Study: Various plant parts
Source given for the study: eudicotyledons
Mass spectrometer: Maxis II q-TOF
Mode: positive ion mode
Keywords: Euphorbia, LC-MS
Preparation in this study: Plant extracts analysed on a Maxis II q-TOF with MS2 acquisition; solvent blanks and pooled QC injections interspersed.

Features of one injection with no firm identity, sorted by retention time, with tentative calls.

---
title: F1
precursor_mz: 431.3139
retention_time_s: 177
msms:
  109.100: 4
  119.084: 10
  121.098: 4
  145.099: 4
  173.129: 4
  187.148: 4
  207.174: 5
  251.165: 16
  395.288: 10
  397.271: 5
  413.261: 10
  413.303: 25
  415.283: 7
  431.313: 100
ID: Tentative composition C27H43O4+.
Peaks:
  109.100 C8H13+
  119.084 C9H11+
  187.148 C14H19+
  207.174 C14H23O+
  251.165 C15H23O3+
  397.271 C26H37O3+ loss of CH6O
  413.303 C27H41O3+ loss of H2O
  415.283 C26H39O4+ loss of CH4
  431.313 C27H43O4+ (precursor)

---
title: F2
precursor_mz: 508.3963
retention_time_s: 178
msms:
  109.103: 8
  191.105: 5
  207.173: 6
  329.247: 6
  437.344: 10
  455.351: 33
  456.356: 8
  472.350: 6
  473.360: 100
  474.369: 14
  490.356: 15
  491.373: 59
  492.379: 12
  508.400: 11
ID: Tentative composition C30H54NO5+. This scan alone may not settle the call.
Peaks:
  191.105 C12H15O2+
  207.173 C14H23O+
  437.344 C30H45O2+ loss of H9NO3
  455.351 C30H47O3+ loss of 2 H2O + NH3
  473.360 C30H49O4+ loss of H2O + NH3
  491.373 C30H51O5+ loss of NH3
  508.400 C30H54NO5+ (precursor)

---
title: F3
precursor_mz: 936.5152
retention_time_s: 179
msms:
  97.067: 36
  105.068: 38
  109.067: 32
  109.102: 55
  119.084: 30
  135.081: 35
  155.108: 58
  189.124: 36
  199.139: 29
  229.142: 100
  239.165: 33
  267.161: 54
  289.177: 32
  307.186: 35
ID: Fragments with one fitting formula: 155.108 C9H15O2+, 109.102 C8H13+.

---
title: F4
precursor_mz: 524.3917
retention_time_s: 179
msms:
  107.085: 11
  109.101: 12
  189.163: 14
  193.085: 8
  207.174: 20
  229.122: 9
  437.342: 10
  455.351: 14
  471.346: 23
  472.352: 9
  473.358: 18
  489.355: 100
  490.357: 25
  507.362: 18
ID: C30H54NO6+; most likely C30H50O6 as [M+NH4]+. No structure assigned. This scan alone may not settle the call.
Peaks:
  107.085 C8H11+
  109.101 C8H13+
  189.163 C14H21+
  193.085 C11H13O3+
  207.174 C14H23O+
  229.122 C15H17O2+
  471.346 C30H47O4+ loss of 2 H2O + NH3
  489.355 C30H49O5+ loss of H2O + NH3
  507.362 C30H51O6+ loss of NH3

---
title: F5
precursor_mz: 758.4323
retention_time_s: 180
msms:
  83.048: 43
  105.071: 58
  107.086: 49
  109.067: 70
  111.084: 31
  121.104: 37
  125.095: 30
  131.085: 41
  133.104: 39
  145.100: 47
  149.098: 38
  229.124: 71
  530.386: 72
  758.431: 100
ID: Tentative composition C38H64NO14+.
Peaks:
  83.048 C5H7O+
  105.071 C8H9+
  107.086 C8H11+
  125.095 C8H13O+
  131.085 C10H11+
  145.100 C11H13+
  229.124 C15H17O2+
  530.386 C32H52NO5+
  758.431 C38H64NO14+ (precursor)

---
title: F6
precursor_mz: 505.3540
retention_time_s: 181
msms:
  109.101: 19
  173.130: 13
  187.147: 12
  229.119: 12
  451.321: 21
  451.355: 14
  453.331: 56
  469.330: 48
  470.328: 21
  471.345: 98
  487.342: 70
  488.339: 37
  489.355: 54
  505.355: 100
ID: Tentative composition C30H49O6+.

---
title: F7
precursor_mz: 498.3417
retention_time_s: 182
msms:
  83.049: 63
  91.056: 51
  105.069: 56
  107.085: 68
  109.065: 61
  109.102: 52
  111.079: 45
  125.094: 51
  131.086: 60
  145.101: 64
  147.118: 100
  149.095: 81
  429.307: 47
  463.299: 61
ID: Tentative formulas, best first: C27H48NO7+ 0.57. Under C27H48NO7+: fragments: 463.299 C27H43O6+, 149.095 C10H13O+, 145.101 C11H13+, 131.086 C10H11+, 125.094 C8H13O+, 111.079 C7H11O+, 109.102 C8H13+, 109.065 C7H9O+, 107.085 C8H11+, 105.069 C8H9+, 91.056 C7H7+, 83.049 C5H7O+.

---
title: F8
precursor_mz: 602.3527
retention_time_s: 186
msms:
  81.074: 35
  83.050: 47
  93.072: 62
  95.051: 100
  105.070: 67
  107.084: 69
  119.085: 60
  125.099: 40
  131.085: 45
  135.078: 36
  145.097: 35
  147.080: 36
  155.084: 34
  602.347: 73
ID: Fragments with one fitting formula: 93.072 C7H9+.

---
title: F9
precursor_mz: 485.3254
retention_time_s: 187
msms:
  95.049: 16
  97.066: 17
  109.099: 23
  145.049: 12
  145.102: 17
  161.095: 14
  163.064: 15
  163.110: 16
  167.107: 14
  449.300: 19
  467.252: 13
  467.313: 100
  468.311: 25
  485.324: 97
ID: Tentative composition C30H45O5+.
Peaks:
  95.049 C6H7O+
  97.066 C6H9O+
  109.099 C8H13+
  145.049 C6H9O4+
  145.102 C11H13+
  161.095 C11H13O+
  163.110 C11H15O+
  167.107 C10H15O2+
  449.300 C30H41O3+ loss of 2 H2O
  467.313 C30H43O4+ loss of H2O
  485.324 C30H45O5+ (precursor)

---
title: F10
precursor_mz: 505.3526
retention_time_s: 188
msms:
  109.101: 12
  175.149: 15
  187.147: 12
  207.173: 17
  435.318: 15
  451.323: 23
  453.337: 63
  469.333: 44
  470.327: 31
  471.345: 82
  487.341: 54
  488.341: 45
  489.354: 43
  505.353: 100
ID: Tentative composition C30H49O6+.

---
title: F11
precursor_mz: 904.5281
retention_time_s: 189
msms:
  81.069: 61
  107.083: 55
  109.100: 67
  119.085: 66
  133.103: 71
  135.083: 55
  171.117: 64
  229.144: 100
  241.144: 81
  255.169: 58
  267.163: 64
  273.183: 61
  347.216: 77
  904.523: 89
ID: Tentative composition C49H78NO12S+. This scan alone may not settle the call.
Peaks:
  81.069 C6H9+
  109.100 C8H13+
  119.085 C9H11+
  135.083 C6H15OS+
  171.117 C13H15+
  229.144 C12H21O4+
  241.144 C13H21O4+
  267.163 C12H27O4S+
  273.183 C18H25O2+
  904.523 C49H78NO12S+ (precursor)

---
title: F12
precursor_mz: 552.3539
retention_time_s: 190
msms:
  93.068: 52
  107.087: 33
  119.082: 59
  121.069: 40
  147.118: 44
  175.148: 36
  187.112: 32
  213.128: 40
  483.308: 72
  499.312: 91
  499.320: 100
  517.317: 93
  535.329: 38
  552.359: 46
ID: Tentative composition C30H50NO8+.
Peaks:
  93.068 C7H9+
  107.087 C8H11+
  187.112 C13H15O+
  213.128 C15H17O+
  499.320 C27H47O8+ loss of C3H3N
  517.317 C30H45O7+ loss of H2O + NH3
  535.329 C30H47O8+ loss of NH3

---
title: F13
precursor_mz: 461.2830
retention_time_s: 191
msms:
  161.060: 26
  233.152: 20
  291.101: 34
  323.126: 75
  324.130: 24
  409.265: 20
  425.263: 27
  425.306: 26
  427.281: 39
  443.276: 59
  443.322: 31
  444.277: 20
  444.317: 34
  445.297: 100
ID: Mass differences fit HCl to 425.306, 2 H2O to 425.263.

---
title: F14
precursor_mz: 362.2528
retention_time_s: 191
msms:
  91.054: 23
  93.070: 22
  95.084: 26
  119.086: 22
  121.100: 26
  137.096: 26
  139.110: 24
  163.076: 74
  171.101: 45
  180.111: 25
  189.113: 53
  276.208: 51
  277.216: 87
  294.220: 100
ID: C18H36NO6+; most likely C18H32O6 as [M+NH4]+. No structure assigned.
Peaks:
  91.054 C7H7+
  93.070 C7H9+
  95.084 C7H11+
  119.086 C9H11+
  137.096 C9H13O+
  139.110 C9H15O+
  163.076 C10H11O2+
  171.101 C9H15O3+
  189.113 C9H17O4+

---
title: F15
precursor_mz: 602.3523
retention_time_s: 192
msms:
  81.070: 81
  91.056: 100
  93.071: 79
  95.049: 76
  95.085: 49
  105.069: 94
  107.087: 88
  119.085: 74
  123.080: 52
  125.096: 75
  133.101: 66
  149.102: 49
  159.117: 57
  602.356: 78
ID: Fragments with one fitting formula: 107.087 C8H11+, 93.071 C7H9+, 81.070 C6H9+.

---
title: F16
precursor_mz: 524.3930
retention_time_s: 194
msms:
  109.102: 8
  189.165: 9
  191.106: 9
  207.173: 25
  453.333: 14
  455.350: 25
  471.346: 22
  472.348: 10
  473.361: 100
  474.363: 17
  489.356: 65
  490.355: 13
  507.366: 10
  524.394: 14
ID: C30H54NO6+; most likely C30H50O6 as [M+NH4]+. No structure assigned.
Peaks:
  109.102 C8H13+
  189.165 C14H21+
  191.106 C12H15O2+
  207.173 C14H23O+
  453.333 C30H45O3+ loss of H9NO3
  471.346 C30H47O4+ loss of 2 H2O + NH3
  489.356 C30H49O5+ loss of H2O + NH3
  490.355 C29H48NO5+ loss of CH6O
  507.366 C30H51O6+ loss of NH3
  524.394 C30H54NO6+ (precursor)

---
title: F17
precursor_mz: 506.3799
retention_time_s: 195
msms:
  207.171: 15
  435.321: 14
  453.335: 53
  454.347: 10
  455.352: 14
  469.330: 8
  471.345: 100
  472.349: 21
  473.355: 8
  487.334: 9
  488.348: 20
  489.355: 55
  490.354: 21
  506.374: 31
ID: Tentative composition C30H52NO5+.
Peaks:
  435.321 C30H43O2+ loss of H9NO3
  453.335 C30H45O3+ loss of 2 H2O + NH3
  454.347 C26H48NO5+ loss of C4H4
  471.345 C30H47O4+ loss of H2O + NH3
  489.355 C30H49O5+ loss of NH3
  490.354 C29H48NO5+ loss of CH4

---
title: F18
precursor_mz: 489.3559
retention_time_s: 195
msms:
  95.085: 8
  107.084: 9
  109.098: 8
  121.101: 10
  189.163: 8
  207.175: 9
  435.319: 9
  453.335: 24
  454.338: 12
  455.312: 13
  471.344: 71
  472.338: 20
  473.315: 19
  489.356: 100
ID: Tentative composition C30H49O5+.
Peaks:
  95.085 C7H11+
  107.084 C8H11+
  189.163 C14H21+
  207.175 C14H23O+
  453.335 C30H45O3+ loss of 2 H2O
  455.312 C29H43O4+ loss of CH6O
  471.344 C30H47O4+ loss of H2O
  489.356 C30H49O5+ (precursor)

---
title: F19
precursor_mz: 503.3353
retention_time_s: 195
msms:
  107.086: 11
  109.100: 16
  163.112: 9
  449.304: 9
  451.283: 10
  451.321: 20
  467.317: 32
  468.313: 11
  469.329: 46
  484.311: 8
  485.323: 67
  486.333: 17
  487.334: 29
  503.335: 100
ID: Tentative composition C30H47O6+.
Peaks:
  107.086 C8H11+
  109.100 C8H13+
  163.112 C11H15O+
  449.304 C30H41O3+ loss of 3 H2O
  451.283 C29H39O4+ loss of CH8O2
  467.317 C30H43O4+ loss of 2 H2O
  485.323 C30H45O5+ loss of H2O
  503.335 C30H47O6+ (precursor)

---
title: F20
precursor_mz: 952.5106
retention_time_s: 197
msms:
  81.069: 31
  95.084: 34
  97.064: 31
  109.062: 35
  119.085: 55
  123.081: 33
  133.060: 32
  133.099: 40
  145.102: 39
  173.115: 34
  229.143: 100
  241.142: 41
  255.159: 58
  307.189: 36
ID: No annotation.

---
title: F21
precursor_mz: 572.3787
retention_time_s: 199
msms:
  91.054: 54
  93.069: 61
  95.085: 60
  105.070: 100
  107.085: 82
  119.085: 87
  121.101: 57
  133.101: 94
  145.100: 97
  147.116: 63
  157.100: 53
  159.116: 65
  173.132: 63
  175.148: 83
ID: Tentative composition C30H54NO9+. This scan alone may not settle the call.
Peaks:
  91.054 C7H7+
  93.069 C7H9+
  95.085 C7H11+
  105.070 C8H9+
  107.085 C8H11+
  119.085 C9H11+
  145.100 C11H13+
  157.100 C12H13+
  173.132 C13H17+

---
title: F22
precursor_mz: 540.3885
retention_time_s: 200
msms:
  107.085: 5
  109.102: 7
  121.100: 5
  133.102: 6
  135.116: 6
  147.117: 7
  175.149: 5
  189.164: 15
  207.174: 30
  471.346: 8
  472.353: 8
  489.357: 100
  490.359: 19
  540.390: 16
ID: C30H54NO7+; most likely C30H50O7 as [M+NH4]+. No structure assigned.

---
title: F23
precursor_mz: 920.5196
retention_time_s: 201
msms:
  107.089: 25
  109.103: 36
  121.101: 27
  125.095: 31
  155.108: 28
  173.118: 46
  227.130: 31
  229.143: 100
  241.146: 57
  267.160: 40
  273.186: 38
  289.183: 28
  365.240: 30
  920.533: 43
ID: Fragments with one fitting formula: 155.108 C9H15O2+.

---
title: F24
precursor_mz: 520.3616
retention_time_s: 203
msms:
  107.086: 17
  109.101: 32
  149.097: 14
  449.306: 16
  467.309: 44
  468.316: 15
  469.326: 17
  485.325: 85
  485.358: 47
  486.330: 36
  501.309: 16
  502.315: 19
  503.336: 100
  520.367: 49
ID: Tentative composition C30H50NO6+.
Peaks:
  107.086 C8H11+
  109.101 C8H13+
  149.097 C10H13O+
  449.306 C30H41O3+ loss of H9NO3
  467.309 C30H43O4+ loss of 2 H2O + NH3
  485.325 C30H45O5+ loss of H2O + NH3
  503.336 C30H47O6+ loss of NH3
  520.367 C30H50NO6+ (precursor)

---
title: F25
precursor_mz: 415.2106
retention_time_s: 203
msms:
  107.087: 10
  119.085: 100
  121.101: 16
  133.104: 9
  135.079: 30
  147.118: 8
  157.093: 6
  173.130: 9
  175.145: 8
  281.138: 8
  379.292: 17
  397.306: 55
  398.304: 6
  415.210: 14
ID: C24H31O6+; most likely C24H30O6 as [M+H]+. No structure assigned.
Peaks:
  107.087 C8H11+
  119.085 C9H11+
  135.079 C9H11O+
  281.138 C15H21O5+
  415.210 C24H31O6+ (precursor)
Chance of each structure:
  13% COCC(Cc1ccc(OC)c(OC)c1)C(COC)Cc1cc(OC)c2c(c1)OCO2 as [M+H-H2O]+
  9% Dimethyldibenzylidene sorbitol, Cc1ccc(C2OC3COC(c4ccc(C)c(C)c4)OC3C(C(O)CO)O2)cc1C as [M+H]+
  78% none of these

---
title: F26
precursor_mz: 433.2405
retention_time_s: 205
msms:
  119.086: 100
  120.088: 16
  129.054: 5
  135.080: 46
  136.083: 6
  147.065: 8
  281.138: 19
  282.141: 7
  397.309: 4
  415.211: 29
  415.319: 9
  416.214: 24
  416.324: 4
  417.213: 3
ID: Mass differences fit NH3 to 416.214. Tentative formulas, best first: C22H33N4O5+ 0.15; C20H34N4NaO5+ 0.11.

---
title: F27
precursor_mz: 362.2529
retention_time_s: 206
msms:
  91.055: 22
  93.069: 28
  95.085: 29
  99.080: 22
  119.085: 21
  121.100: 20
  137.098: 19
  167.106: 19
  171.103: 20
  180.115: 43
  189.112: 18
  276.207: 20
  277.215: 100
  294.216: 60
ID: C18H36NO6+; most likely C18H32O6 as [M+NH4]+. No structure assigned.
Peaks:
  91.055 C7H7+
  93.069 C7H9+
  95.085 C7H11+
  99.080 C6H11O+
  119.085 C9H11+
  167.106 C10H15O2+
  171.103 C9H15O3+
  189.112 C9H17O4+

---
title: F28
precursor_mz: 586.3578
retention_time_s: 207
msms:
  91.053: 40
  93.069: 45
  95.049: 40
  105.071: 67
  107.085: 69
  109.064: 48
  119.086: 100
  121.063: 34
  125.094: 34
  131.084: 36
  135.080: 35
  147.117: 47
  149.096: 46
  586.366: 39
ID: C30H52NO10+; most likely C30H48O10 as [M+NH4]+. No structure assigned.
Peaks:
  91.053 C7H7+
  93.069 C7H9+
  95.049 C6H7O+
  105.071 C8H9+
  107.085 C8H11+
  109.064 C7H9O+
  119.086 C9H11+
  121.063 C8H9O+
  125.094 C8H13O+
  131.084 C10H11+
  135.080 C9H11O+
  149.096 C10H13O+

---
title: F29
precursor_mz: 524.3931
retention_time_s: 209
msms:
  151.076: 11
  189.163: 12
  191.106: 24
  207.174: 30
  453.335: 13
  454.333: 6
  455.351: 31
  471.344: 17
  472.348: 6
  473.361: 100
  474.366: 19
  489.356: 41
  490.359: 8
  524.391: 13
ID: C30H54NO6+; most likely C30H50O6 as [M+NH4]+. No structure assigned.
